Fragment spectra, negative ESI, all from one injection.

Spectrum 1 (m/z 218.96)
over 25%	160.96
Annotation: Composition C8H5Cl2O3-; not identified further. A better scan would help confirm this. Retention 24.1 min. CE 35.

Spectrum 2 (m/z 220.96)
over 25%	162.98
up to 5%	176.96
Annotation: Composition C8H5Cl2O3-; not identified further. What was isolated is the M+2 isotope of that ion. Retention 24.0 min. CE 35.

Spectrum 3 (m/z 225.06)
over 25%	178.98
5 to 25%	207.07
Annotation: Tentative composition C7H13O8-. Retention 24.1 min. CE 35.

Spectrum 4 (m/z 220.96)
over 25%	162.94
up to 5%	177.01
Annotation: Tentative composition C8H5Cl2O3-. What was isolated is the M+2 isotope of that ion. Retention 24.0 min. CE 35.

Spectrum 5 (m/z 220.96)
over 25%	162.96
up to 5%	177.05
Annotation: Composition C8H5Cl2O3-; not identified further. What was isolated is the M+2 isotope of that ion. Retention 24.1 min. CE 35.

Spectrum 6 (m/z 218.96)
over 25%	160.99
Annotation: Composition C8H5Cl2O3-; not identified further. A better scan would help confirm this. Retention 24.0 min. CE 35.

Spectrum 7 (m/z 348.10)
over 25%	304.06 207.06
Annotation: Tentatively Ampicillin, CC1(C)SC2C(NC(=O)C(N)c3ccccc3)C(=O)N2C1C(=O)O or a related isomer (C16H19N3O4S, [M-H]-). A better scan would help confirm this. Retention 24.0 min. CE 35.
Chance of each structure for C16H19N3O4S [M-H]-: 26% Ampicillin, CC1(C)SC2C(NC(=O)C(N)c3ccccc3)C(=O)N2C1C(=O)O | 7% Penicillin T, CC1(C)SC2C(NC(=O)Cc3ccc(N)cc3)C(=O)N2C1C(=O)O | 67% something else

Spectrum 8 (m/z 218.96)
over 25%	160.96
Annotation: Composition C8H5Cl2O3-; not identified further. A better scan would help confirm this. Retention 24.1 min. CE 35.

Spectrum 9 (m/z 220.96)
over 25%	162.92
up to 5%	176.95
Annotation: Tentative composition C8H5Cl2O3-. What was isolated is the M+2 isotope of that ion. Retention 24.1 min. CE 35.

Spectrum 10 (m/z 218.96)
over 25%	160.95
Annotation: Composition C8H5Cl2O3-; not identified further. A better scan would help confirm this. Retention 23.9 min. CE 35.

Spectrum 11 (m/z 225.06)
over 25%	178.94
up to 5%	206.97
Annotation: Tentative composition C7H13O8-. A better scan would help confirm this. Retention 23.9 min. CE 35.

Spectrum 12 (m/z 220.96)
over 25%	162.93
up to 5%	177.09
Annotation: Composition C8H5Cl2O3-; not identified further. What was isolated is the M+2 isotope of that ion. Retention 23.9 min. CE 35.

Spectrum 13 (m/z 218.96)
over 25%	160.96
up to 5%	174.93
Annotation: Composition C8H5Cl2O3-; not identified further. A better scan would help confirm this. Retention 23.9 min. CE 35.

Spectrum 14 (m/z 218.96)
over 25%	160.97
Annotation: Tentative composition C8H5Cl2O3-. Retention 24.1 min. CE 35.

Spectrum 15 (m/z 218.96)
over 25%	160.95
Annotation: Tentative composition C8H5Cl2O3-. A better scan would help confirm this. Retention 24.0 min. CE 35.

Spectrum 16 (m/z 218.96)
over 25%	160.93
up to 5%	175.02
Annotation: Composition C8H5Cl2O3-; not identified further. A better scan would help confirm this. Retention 24.0 min. CE 35.

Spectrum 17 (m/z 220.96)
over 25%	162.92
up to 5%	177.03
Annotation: Tentative composition C8H5Cl2O3-. What was isolated is the M+2 isotope of that ion. Retention 24.0 min. CE 35.

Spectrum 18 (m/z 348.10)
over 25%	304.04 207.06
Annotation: Tentatively Ampicillin, CC1(C)SC2C(NC(=O)C(N)c3ccccc3)C(=O)N2C1C(=O)O or a related isomer (C16H19N3O4S, [M-H]-). A better scan would help confirm this. Retention 24.1 min. CE 35.
Chance of each structure for C16H19N3O4S [M-H]-: 26% Ampicillin, CC1(C)SC2C(NC(=O)C(N)c3ccccc3)C(=O)N2C1C(=O)O | 7% Penicillin T, CC1(C)SC2C(NC(=O)Cc3ccc(N)cc3)C(=O)N2C1C(=O)O | 67% something else

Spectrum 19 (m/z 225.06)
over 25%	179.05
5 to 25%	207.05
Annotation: Tentative composition C7H13O8-. This ion alone may not settle the call. Retention 24.0 min. CE 35.

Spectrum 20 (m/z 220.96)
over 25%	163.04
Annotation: Composition C8H5Cl2O3-; not identified further. What was isolated is the M+2 isotope of that ion. Retention 24.0 min. CE 35.

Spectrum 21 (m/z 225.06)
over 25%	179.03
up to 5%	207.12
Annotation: Tentative composition C7H13O8-. Retention 24.0 min. CE 35.

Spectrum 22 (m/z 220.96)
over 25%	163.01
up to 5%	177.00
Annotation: Composition C8H5Cl2O3-; not identified further. What was isolated is the M+2 isotope of that ion. Retention 24.1 min. CE 35.

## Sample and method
Listed for the study as a whole: Jatropha curcas, blank sample
Acquired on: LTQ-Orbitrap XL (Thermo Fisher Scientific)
Run details: isolate: KDRI2022_SE15_JC0004; dev stage: stage 4; tissue: fruit; organism: Jatropha curcas
Dataset: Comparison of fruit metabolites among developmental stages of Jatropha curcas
